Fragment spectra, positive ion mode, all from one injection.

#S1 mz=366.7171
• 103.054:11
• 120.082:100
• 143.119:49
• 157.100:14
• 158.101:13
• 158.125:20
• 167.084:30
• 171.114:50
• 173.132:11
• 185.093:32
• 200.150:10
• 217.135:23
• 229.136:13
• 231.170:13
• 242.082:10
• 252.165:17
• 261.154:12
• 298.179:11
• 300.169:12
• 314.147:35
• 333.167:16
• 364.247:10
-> Low-mass fragments fit 103.054 C8H7+. Retention 4.2 min.

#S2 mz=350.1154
• 106.068:61 C4H12NS+
• 107.071:11
• 114.042:52
• 116.038:7
• 118.065:11 C8H8N+
• 118.087:10 C5H12NO2+
• 130.070:10
• 142.032:10 C6H8NOS+
• 160.045:100
• 161.048:15
• 173.073:14 C7H13N2OS+
• 174.059:9
• 184.096:11 C9H14NO3+
• 185.072:7 C11H9N2O+
• 191.080:18 C10H11N2O2+
• 192.064:8 C10H10NO3+
• 201.125:53 C12H15N3+•
• 202.107:7 C9H16NO4+
• 213.068:26 C9H13N2O2S+
• 229.118:35 C10H17N2O4+
• 259.072:14 C13H11N2O4+
• 305.094:11 C15H17N2O3S+
-> The ion is C16H20N3O4S+. (p = 1.00). Retention 4.4 min.

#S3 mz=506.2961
• 86.100:18
• 120.085:23
• 141.103:12 C7H13N2O+
• 155.119:31 C8H15N2O+
• 183.113:31 C9H15N2O2+
• 185.167:8
• 187.150:8
• 188.078:8 C5H10N5O3+
• 193.135:7
• 199.185:7
• 200.140:100
• 201.125:32 C12H15N3+•
• 202.130:8
• 228.142:14
• 229.114:8 C5H17N4O6+
• 235.108:7 C12H15N2O3+
• 236.174:15 C13H22N3O+
• 237.133:9
• 272.159:10 C12H22N3O4+
• 279.171:7
• 282.179:16
• 302.148:9 C16H20N3O3+
-> Ion formula probably C25H40N5O6+. (p = 0.59). Retention 4.2 min.

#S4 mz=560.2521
• 120.082:5
• 132.082:7
• 144.082:7 C10H10N+
• 159.094:100 C7H15N2S+
• 160.094:17
• 167.082:29 C8H11N2O2+
• 170.072:8
• 187.086:22 C11H11N2O+
• 215.080:4
• 217.140:6
• 227.157:4
• 235.112:4
• 243.088:3
• 251.103:4 C12H15N2O4+
• 272.171:5 C11H22N5O3+
• 273.157:4
• 301.156:32
• 302.150:4
• 302.169:4
• 318.184:7
• 324.189:4
• 429.159:12
-> C27H38N5O6S+; most likely C27H37N5O6S as [M+H]+. No structure assigned. This scan alone may not settle the call. (p = 0.70). Retention 4.5 min.

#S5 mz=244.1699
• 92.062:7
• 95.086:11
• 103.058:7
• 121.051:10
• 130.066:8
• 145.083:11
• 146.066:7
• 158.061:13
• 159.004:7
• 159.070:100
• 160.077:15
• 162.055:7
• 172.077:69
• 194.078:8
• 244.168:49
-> Ion formula probably C16H22NO+. This scan alone may not settle the call. Retention 5.3 min.

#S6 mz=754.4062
• 86.102:7
• 120.085:14
• 159.091:14 C10H11N2+
• 197.133:7 C15H17+
• 199.113:8
• 200.139:16
• 216.094:12
• 223.155:9 C11H19N4O+
• 225.110:8
• 302.107:8
• 365.162:9
• 413.216:9
• 460.239:10
• 481.224:7
• 507.278:7
• 580.830:9
• 592.420:13
• 631.351:8 C32H52N2NaO9+
• 655.367:8
• 746.394:9
• 747.396:7
• 754.411:100 C36H57N7NaO9+ (precursor)
-> C36H57N7NaO9+; most likely C36H57N7O9 as [M+Na]+. No structure assigned. Another ion of the same compound would help confirm this. (p = 0.83). Retention 4.2 min.

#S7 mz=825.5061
• 199.180:4
• 200.181:3
• 211.145:5 C11H19N2O2+
• 225.122:3
• 227.177:10
• 284.123:19
• 290.140:3
• 369.213:4
• 397.210:17
• 486.256:100
• 487.256:19
• 488.256:3
• 510.292:4
• 511.298:2
• 599.342:17
• 600.336:4
• 606.356:2
• 623.373:13
• 624.381:3
• 736.455:7 C36H62N7O9+
• 737.455:3
• 825.505:26 C39H69N8O11+ (precursor)
-> Ion formula probably C39H69N8O11+. (p = 0.76). Retention 4.1 min.

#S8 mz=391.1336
• 84.083:7
• 91.058:11
• 124.124:11
• 125.016:6 C7H6Cl+
• 128.065:17
• 129.073:16
• 158.121:6
• 158.976:100 C7H5Cl2+
• 160.975:28
• 181.102:8 C14H13+
• 210.899:5
• 231.103:8
• 240.077:10
• 275.031:6
• 317.037:8
• 327.209:7
• 351.014:7
• 373.199:5
-> C21H25Cl2N2O+; most likely C21H24Cl2N2O as [M+H]+. No structure assigned. (p = 0.79). Retention 5.7 min.

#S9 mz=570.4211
• 86.099:13
• 120.084:10
• 185.166:24 C10H21N2O+
• 199.180:63 C11H23N2O+
• 200.187:8
• 201.124:9 C9H17N2O3+
• 213.161:22
• 217.142:5 C11H21O4+
• 227.176:100 C12H23N2O2+
• 228.180:10
• 229.116:5
• 229.156:12 C14H19N3+•
• 230.116:5 C14H16NO2+
• 231.177:8
• 296.138:5 C17H18N3O2+
• 327.239:6 C16H31N4O3+
• 340.259:22 C18H34N3O3+
• 341.259:12
• 394.193:9
• 406.262:5 C17H36N5O6+
• 411.340:6
• 440.332:12 C23H44N4O4+•
-> Ion formula probably C29H56N5O6+. (p = 0.82). Retention 4.5 min.
Chance of each structure for C29H55N5O6 [M+H]+: CC(C)CC(N)C(=O)NC(C(=O)NC(CC(C)C)C(=O)NC(CC(C)C)C(=O)NC(CC(C)C)C(=O)O)C(C)C 12%; CCC(C)C(N)C(=O)NC(C(=O)NC(C(=O)NC(C(=O)NC(C(=O)O)C(C)C)C(C)CC)C(C)CC)C(C)CC 6%; CCC(C)C(N)C(=O)NC(C(=O)NC(C(=O)NC(C(=O)NC(C(=O)O)C(C)CC)C(C)CC)C(C)CC)C(C)C 6%; CCC(C)C(NC(=O)C(N)CC(C)C)C(=O)NC(C(=O)NC(C(=O)NC(C(=O)O)C(C)C)C(C)CC)C(C)CC (in silico) 4%; none of these 72%

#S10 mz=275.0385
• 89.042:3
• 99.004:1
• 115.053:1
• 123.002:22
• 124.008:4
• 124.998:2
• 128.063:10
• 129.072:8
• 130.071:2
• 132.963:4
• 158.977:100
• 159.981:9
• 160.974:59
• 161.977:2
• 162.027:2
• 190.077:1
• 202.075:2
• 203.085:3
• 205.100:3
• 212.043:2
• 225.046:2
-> Ion formula probably C16H13Cl2+. This scan alone may not settle the call. Retention 4.9 min.

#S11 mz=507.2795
• 84.095:8
• 86.100:17
• 101.113:9
• 120.080:15 C8H10N+
• 121.087:9 C5H13O3+
• 125.108:8
• 155.090:9
• 164.084:9
• 173.131:8 C13H17+
• 197.128:10 C10H17N2O2+
• 201.123:100 C9H17N2O3+
• 211.147:9 C16H19+
• 221.093:10 C11H13N2O3+
• 226.158:9 C16H20N+
• 229.117:27 C10H17N2O4+
• 236.133:10
• 252.138:8 C17H18NO+
• 263.138:12 C14H19N2O3+
• 279.173:15 C20H23O+
• 412.709:8
• 442.516:8
• 478.321:11
-> Ion formula probably C25H39N4O7+. (p = 0.82). Retention 4.2 min.
Chance of each structure for C25H38N4O7 [M+H]+: CC(C)CC(NC(=O)C(NC(=O)C(N)CCC(=O)O)C(C)C)C(=O)NC(Cc1ccccc1)C(=O)O 14%; none of these 86%

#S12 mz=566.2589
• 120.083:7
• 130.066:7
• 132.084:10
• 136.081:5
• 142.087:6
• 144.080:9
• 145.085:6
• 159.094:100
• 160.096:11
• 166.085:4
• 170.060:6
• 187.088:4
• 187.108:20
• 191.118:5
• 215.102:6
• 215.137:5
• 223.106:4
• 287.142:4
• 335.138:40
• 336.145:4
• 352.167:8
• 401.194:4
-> C29H36N5O7+; most likely C29H35N5O7 as [M+H]+. No structure assigned. Some main peaks are unassigned, so the spectrum may be mixed. Retention 4.2 min.

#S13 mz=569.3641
• 129.105:11
• 183.150:6 C10H19N2O+
• 197.129:5 C10H17N2O2+
• 201.124:36 C12H15N3+•
• 202.129:5
• 229.120:25
• 229.155:100 C11H21N2O3+
• 230.157:20
• 242.149:18 C11H20N3O3+
• 328.227:6 C21H30NO2+
• 341.221:5
• 342.201:11 C16H28N3O5+
• 355.228:7 C12H31N6O6+
• 440.321:16 C22H42N5O4+
• 441.328:8
• 455.308:7 C24H43N2O6+
• 456.313:9
• 469.310:6 C22H41N6O5+
• 470.258:13 C21H36N5O7+
• 471.270:7 C24H35N6O4+
• 550.366:5
• 551.358:8
-> Ion formula probably C27H49N6O7+. This scan alone may not settle the call. (p = 0.80). Retention 4.6 min.

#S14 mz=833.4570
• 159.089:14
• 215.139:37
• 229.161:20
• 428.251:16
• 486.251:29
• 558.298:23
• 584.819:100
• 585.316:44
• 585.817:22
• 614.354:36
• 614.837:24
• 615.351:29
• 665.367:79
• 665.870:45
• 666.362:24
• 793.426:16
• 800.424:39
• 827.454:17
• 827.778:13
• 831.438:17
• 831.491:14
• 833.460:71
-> Unknown. Retention 4.3 min.

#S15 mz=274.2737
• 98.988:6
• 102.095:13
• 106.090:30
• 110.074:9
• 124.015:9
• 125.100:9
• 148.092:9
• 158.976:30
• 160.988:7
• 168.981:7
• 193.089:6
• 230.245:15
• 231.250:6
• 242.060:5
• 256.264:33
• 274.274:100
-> The ion is C16H36NO2+. Retention 5.6 min.

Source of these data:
Sample origin: Homo sapiens
Acquired on: maXis
Study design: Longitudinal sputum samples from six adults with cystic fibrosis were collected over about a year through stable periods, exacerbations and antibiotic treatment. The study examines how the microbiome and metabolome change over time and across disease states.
Extract: ethyl acetate and methanol
Method: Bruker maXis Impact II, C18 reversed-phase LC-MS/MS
Clinical group: cystic fibrosis
Material: sputum
Study: Longitudinal CF Sputum Samples
